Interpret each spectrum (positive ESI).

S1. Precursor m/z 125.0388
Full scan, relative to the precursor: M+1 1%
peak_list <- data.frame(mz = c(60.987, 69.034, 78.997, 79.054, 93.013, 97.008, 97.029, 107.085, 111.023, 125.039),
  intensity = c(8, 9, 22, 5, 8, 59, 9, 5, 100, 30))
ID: Probably not a sample metabolite as such: aluminium adduct ion, AlC2H10O4+. RT = 351 s Collision energy 60.

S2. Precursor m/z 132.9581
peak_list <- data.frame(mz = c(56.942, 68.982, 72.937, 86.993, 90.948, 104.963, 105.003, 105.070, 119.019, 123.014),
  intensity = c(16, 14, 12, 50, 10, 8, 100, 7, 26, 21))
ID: Unknown. The spectrum may be mixed. RT = 352 s Collision energy 60.

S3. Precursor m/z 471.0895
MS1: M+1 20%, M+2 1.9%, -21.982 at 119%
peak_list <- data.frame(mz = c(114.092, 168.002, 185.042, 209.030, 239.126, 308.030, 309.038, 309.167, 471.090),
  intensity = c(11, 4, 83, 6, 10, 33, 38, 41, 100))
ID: [M+Na]+ of C21H20O11; probably Kaempferol-3-O-glucoside, O=c1c(OC2OC(CO)C(O)C(O)C2O)c(-c2ccc(O)cc2)oc2cc(O)cc(O)c12 or a near isomer. Class: Flavonoids. RT = 353 s Collision energy 60.
Chance of each structure for C21H20O11 [M+Na]+: 75% Kaempferol-3-O-glucoside, O=c1c(OC2OC(CO)C(O)C(O)C2O)c(-c2ccc(O)cc2)oc2cc(O)cc(O)c12; 3% O=c1c(OC2(O)COC(CO)C(O)C2O)c(-c2ccc(O)cc2)oc2cc(O)cc(O)c12; 22% other
Assigned peaks: 185.042 = C6H10NaO5+; 209.030 = C6H9O8+; 308.030 = C15H9NaO6+•; 309.038 = C15H10NaO6+; 471.090 = precursor

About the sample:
Organism or sample type: Cormus domestica
Acquired on: Thermo Q Exactive Orbitrap
Extract: ethanol:water 4:1
Method: positive mode, data-dependent top5 MS2
Time: T3 (ripening stage 3)
Material: fruit
Run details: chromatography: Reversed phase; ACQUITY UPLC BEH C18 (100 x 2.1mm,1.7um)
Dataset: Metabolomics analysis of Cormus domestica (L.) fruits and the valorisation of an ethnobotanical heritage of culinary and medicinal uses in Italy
